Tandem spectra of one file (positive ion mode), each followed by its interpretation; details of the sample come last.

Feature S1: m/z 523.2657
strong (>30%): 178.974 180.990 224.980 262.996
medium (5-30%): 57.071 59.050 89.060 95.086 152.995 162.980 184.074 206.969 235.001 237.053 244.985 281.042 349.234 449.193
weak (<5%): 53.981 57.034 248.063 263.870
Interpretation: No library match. Tentative formulas, best first: C24H44O10P+ (score 0.16, explains 94%). Fragments with one fitting formula: 95.086 C7H11+, 89.060 C4H9O2+, 59.050 C3H7O+, 57.071 C4H9+. RT = 391 s

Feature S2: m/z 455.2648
strong (>30%): 177.055 [C10H9O3+] 179.070 [C10H11O3+] 223.061 [C11H11O5+] 251.055 269.066 [C12H13O7+ loss of C12H26O]
medium (5-30%): 57.070 [C4H9+] 69.070 [C5H9+] 81.070 [C6H9+] 95.086 [C7H11+] 97.065 [C6H9O+] 107.086 [C8H11+] 109.102 [C8H13+] 121.101 [C9H13+] 141.055 [C7H9O3+] 151.076 [C9H11O2+] 169.050 [C8H9O4+] 195.065 [C10H11O4+] 197.081 [C10H13O4+] 205.050 [C11H9O4+] 207.065 [C11H11O4+] 233.045 [C12H9O5+] 241.071 [C11H13O6+] 279.123 [C15H19O5+ loss of C9H20O3] 297.134 [C15H21O6+ loss of C9H18O2] 307.119 325.129 [C16H21O7+ loss of C8H18O] 437.342
weak (<5%): 69.034 119.086 135.117 [C10H15+] 143.070 [C7H11O3+] 147.117 225.077 [C11H13O5+] 251.128 271.207 419.330
Interpretation: Tentative composition C24H39O8+. RT = 397 s

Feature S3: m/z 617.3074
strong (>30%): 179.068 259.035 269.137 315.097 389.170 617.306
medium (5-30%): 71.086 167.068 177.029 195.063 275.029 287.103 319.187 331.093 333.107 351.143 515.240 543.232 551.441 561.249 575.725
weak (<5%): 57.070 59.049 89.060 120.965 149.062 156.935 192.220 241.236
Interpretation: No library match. No formula scored well. Fragments with one fitting formula: 89.060 C4H9O2+, 71.086 C5H11+. RT = 394 s

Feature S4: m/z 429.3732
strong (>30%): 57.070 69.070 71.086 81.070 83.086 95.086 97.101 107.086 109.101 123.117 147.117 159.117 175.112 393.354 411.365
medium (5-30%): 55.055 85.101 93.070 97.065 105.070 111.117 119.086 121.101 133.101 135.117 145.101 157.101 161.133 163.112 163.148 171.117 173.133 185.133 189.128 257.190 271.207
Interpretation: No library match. No formula scored well. Fragments with one fitting formula: 173.133 C13H17+, 171.117 C13H15+, 163.148 C12H19+, 163.112 C11H15O+, 161.133 C12H17+, 159.117 C12H15+, 157.101 C12H13+, 147.117 C11H15+, 145.101 C11H13+, 135.117 C10H15+, 133.101 C10H13+, 123.117 C9H15+, 121.101 C9H13+, 119.086 C9H11+, 111.117 C8H15+, 109.101 C8H13+, 107.086 C8H11+, 105.070 C8H9+, 97.101 C7H13+, 97.065 C6H9O+, 95.086 C7H11+, 93.070 C7H9+, 85.101 C6H13+, 83.086 C6H11+, 81.070 C6H9+, 71.086 C5H11+, 69.070 C5H9+, 57.070 C4H9+, 55.055 C4H7+. RT = 396 s

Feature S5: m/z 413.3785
strong (>30%): 69.070 [C5H9+] 71.086 [C5H11+] 81.070 [C6H9+] 83.086 [C6H11+] 95.086 [C7H11+] 97.065 [C6H9O+] 105.070 [C8H9+] 107.086 [C8H11+] 109.065 [C7H9O+] 109.101 [C8H13+] 121.101 [C9H13+] 133.101 [C10H13+] 135.117 [C10H15+] 145.102 [C11H13+] 147.117 [C11H15+] 159.117 [C12H15+] 161.133 [C12H17+] 173.132 [C13H17+] 395.370 413.379 [C29H49O+ (precursor)]
medium (5-30%): 57.070 [C4H9+] 67.055 [C5H7+] 85.101 [C6H13+] 93.070 [C7H9+] 97.101 [C7H13+] 111.117 [C8H15+] 119.086 [C9H11+] 123.117 [C9H15+] 149.133 [C11H17+] 157.101 [C12H13+] 185.132 [C14H17+] 187.149 [C14H19+] 199.148 [C15H19+] 227.179 [C17H23+ loss of C12H26O] 255.210 [C19H27+ loss of C10H22O] 301.216
Interpretation: Composition C29H49O+; not identified further. RT = 392 s.
Chance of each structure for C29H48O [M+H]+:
  0.22 Vitamin D5, C=C1CCC(O)CC1=CC=C1CCCC2(C)C1CCC2C(C)CCC(CC)C(C)C
  0.04 C=C1CCC(O)CC1=CC=C1CCCC2(C)C1CCC2C(C)(C)CCC(C)C(C)C
  0.74 something else

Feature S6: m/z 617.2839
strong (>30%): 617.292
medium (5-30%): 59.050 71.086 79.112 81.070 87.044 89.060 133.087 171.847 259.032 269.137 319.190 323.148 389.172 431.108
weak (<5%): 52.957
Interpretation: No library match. No formula scored well. Fragments with one fitting formula: 133.087 C6H13O3+, 89.060 C4H9O2+, 87.044 C4H7O2+, 81.070 C6H9+, 71.086 C5H11+, 59.050 C3H7O+. RT = 390 s

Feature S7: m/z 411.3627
strong (>30%): 95.086 [C7H11+] 109.101 [C8H13+] 159.117 [C12H15+] 365.298 393.353 [C29H45+ loss of H2O] 411.363 [C29H47O+ (precursor)]
medium (5-30%): 57.071 [C4H9+] 69.070 [C5H9+] 71.086 [C5H11+] 81.070 [C6H9+] 83.086 [C6H11+] 85.101 [C6H13+] 93.070 [C7H9+] 97.101 [C7H13+] 105.070 [C8H9+] 107.086 [C8H11+] 111.117 [C8H15+] 119.086 [C9H11+] 121.101 [C9H13+] 123.117 [C9H15+] 133.101 [C10H13+] 135.117 [C10H15+] 137.133 [C10H17+] 145.102 [C11H13+] 147.117 [C11H15+] 149.133 [C11H17+] 157.102 [C12H13+] 161.133 [C12H17+] 171.117 [C13H15+] 173.133 [C13H17+] 175.112 [C12H15O+] 175.148 [C13H19+] 185.133 [C14H17+] 187.148 [C14H19+] 197.133 [C15H17+] 201.164 [C15H21+]
Interpretation: Composition C29H47O+; not identified further. RT = 398 s

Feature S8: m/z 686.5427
strong (>30%): 89.060 [C4H9O2+] 133.086 [C6H13O3+]
medium (5-30%): 57.071 [C4H9+] 71.086 [C5H11+] 73.065 [C4H9O+] 85.101 [C6H13+] 87.044 [C4H7O2+] 97.102 [C7H13+] 117.091 [C6H13O2+] 177.113 [C8H17O4+]
weak (<5%): 51.006 69.070 81.070 81.880 83.086 [C6H11+] 99.117 131.070 169.860 281.001 299.295 [C19H39O2+] 321.988 424.667 437.322 462.065
Interpretation: [M+NH4]+ of C35H72O11; a weak lead is CCCCCCCCCCCCCCCOCCOCCOCCOCCOCCOCCOCCOCCOCCOCCO or something close to it. RT = 398 s.
Chance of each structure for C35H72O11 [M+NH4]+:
  0.40 CCCCCCCCCCCCCCCOCCOCCOCCOCCOCCOCCOCCOCCOCCOCCO
  0.60 something else

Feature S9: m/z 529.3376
strong (>30%): 177.055 [C10H9O3+] 179.071 [C10H11O3+] 223.061 [C11H11O5+] 251.055 [C12H11O6+] 269.066 [C12H13O7+]
medium (5-30%): 57.070 [C4H9+] 133.086 [C6H13O3+] 151.076 [C9H11O2+] 195.066 [C10H11O4+] 205.051 [C11H9O4+] 207.065 [C11H11O4+] 241.071 [C11H13O6+] 279.124 [C15H19O5+] 297.133 [C15H21O6+] 307.118 325.129 381.191
weak (<5%): 55.070 69.034 69.902 74.045 79.040 [C2H7O3+] 113.047 141.054 230.858 402.694
Interpretation: Tentative composition C28H49O9+. This ion alone may not settle the call. RT = 398 s

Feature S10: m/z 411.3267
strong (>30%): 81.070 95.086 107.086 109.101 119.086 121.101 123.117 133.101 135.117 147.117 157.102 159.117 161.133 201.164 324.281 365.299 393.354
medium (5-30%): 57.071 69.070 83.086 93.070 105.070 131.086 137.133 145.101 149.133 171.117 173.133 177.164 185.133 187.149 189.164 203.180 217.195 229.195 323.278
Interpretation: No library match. No formula scored well. Fragments with one fitting formula: 173.133 C13H17+, 171.117 C13H15+, 161.133 C12H17+, 159.117 C12H15+, 157.102 C12H13+, 149.133 C11H17+, 147.117 C11H15+, 145.101 C11H13+, 137.133 C10H17+, 135.117 C10H15+, 133.101 C10H13+, 131.086 C10H11+, 123.117 C9H15+, 121.101 C9H13+, 119.086 C9H11+, 109.101 C8H13+, 107.086 C8H11+, 105.070 C8H9+, 95.086 C7H11+, 93.070 C7H9+, 83.086 C6H11+, 81.070 C6H9+, 69.070 C5H9+, 57.071 C4H9+. RT = 400 s

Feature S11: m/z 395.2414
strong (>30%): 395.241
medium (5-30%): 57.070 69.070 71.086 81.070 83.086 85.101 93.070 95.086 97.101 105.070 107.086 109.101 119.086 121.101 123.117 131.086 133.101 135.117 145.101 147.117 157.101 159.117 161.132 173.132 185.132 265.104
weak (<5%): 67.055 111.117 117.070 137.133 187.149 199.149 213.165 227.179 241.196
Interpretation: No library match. Tentative formulas, best first: C22H35O6+ (score 0.20, explains 96%). Fragments with one fitting formula: 173.132 C13H17+, 161.132 C12H17+, 159.117 C12H15+, 157.101 C12H13+, 147.117 C11H15+, 145.101 C11H13+, 137.133 C10H17+, 135.117 C10H15+, 133.101 C10H13+, 131.086 C10H11+, 123.117 C9H15+, 121.101 C9H13+, 119.086 C9H11+, 117.070 C9H9+, 111.117 C8H15+, 109.101 C8H13+, 107.086 C8H11+, 105.070 C8H9+, 97.101 C7H13+, 95.086 C7H11+, 93.070 C7H9+, 85.101 C6H13+, 83.086 C6H11+, 81.070 C6H9+, 71.086 C5H11+, 69.070 C5H9+, 67.055 C5H7+, 57.070 C4H9+. RT = 394 s

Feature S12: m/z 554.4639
strong (>30%): 89.060 133.086
medium (5-30%): 57.070 [C4H9+] 71.086 [C5H11+] 73.065 [C4H9O+] 85.101 [C6H13+] 97.101 [C7H13+] 177.113 327.202 [C14H31O8+] 537.437 [C29H61O8+ loss of NH3]
weak (<5%): 69.070 83.086 [C6H11+] 87.044 91.075 99.117 107.070 111.117 113.133 117.091 211.244 221.139 239.150 255.269 283.178 299.295 343.322 447.349
Interpretation: [M+NH4]+ of C29H60O8; a weak lead is CCCCCCCCCCCCCCCOCCOCCOCCOCCOCCOCCOCCO or something close to it. RT = 401 s.
Chance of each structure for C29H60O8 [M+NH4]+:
  0.65 CCCCCCCCCCCCCCCOCCOCCOCCOCCOCCOCCOCCO
  0.35 something else

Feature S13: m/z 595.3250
strong (>30%): 99.008 [C4H3O3+] 180.990 [C4H6O6P+]
medium (5-30%): 57.070 [C4H9+] 71.013 [C3H3O2+] 89.024 [C3H5O3+] 117.019 [C4H5O4+] 152.995 [C3H6O5P+] 155.071 [C8H11O3+] 162.979 [C4H4O5P+] 173.081 [C8H13O4+] 199.000 [C4H8O7P+] 237.052 [C8H14O6P+] 278.991 [C8H8O9P+] 409.127 [C16H26O10P+ loss of C12H26O]
weak (<5%): 68.021 89.060 98.984 134.984 135.117 145.086 253.049 293.113 296.826 302.853 353.065 462.357 513.242 563.291 585.741
Interpretation: Tentative composition C28H52O11P+. RT = 392 s

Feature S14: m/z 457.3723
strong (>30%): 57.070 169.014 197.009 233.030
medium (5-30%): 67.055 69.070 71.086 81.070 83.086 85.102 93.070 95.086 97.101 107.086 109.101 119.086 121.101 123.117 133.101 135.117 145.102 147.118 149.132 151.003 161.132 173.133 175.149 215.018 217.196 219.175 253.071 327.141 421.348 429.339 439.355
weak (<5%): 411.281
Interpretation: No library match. No formula scored well. Fragments with one fitting formula: 173.133 C13H17+, 161.132 C12H17+, 149.132 C11H17+, 145.102 C11H13+, 135.117 C10H15+, 133.101 C10H13+, 123.117 C9H15+, 121.101 C9H13+, 119.086 C9H11+, 109.101 C8H13+, 107.086 C8H11+, 97.101 C7H13+, 95.086 C7H11+, 93.070 C7H9+, 85.102 C6H13+, 83.086 C6H11+, 81.070 C6H9+, 71.086 C5H11+, 69.070 C5H9+, 67.055 C5H7+, 57.070 C4H9+. RT = 391 s

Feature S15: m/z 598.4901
strong (>30%): 89.060 133.086
medium (5-30%): 57.070 [C4H9+] 71.086 [C5H11+] 73.065 [C4H9O+] 83.086 [C6H11+] 85.101 [C6H13+] 117.091 [C6H13O2+] 177.112
weak (<5%): 55.055 59.050 69.070 87.044 [C4H7O2+] 97.101 [C7H13+] 99.117 107.070 111.117 [C8H15+] 113.133 125.133 127.148 131.071 211.242 221.139 239.150 255.270 299.295 [C19H39O2+] 343.322 371.227 [C16H35O9+] 447.351 448.304 581.463
Interpretation: [M+NH4]+ of C31H64O9; a weak lead is CCCCCCCCCCCCCCCOCCOCCOCCOCCOCCOCCOCCOCCO or something close to it. RT = 400 s.
Chance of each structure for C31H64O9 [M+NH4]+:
  0.65 CCCCCCCCCCCCCCCOCCOCCOCCOCCOCCOCCOCCOCCO
  0.35 something else

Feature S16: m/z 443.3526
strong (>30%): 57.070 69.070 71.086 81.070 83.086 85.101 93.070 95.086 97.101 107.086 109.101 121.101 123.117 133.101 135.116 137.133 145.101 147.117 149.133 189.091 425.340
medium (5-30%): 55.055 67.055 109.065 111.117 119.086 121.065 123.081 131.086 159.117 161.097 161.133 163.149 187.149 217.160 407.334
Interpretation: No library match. No formula scored well. Fragments with one fitting formula: 163.149 C12H19+, 161.133 C12H17+, 159.117 C12H15+, 149.133 C11H17+, 147.117 C11H15+, 145.101 C11H13+, 137.133 C10H17+, 135.116 C10H15+, 133.101 C10H13+, 131.086 C10H11+, 123.117 C9H15+, 123.081 C8H11O+, 121.101 C9H13+, 119.086 C9H11+, 111.117 C8H15+, 109.101 C8H13+, 109.065 C7H9O+, 107.086 C8H11+, 97.101 C7H13+, 95.086 C7H11+, 93.070 C7H9+, 85.101 C6H13+, 83.086 C6H11+, 81.070 C6H9+, 71.086 C5H11+, 69.070 C5H9+, 67.055 C5H7+, 57.070 C4H9+, 55.055 C4H7+. RT = 392 s

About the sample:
Organism: Homo sapiens
MS platform: Q Exactive
Study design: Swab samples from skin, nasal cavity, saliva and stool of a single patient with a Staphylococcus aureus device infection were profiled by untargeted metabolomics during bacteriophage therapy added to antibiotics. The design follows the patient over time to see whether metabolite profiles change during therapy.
Material: saliva swab
Treatment: bacteriophage therapy with antibiotics
Time: day 34
Clinical group: Staphylococcus aureus device infection
Method: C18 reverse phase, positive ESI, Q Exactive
Extract: methanol-water (4:1)
Project: Bacteriophage
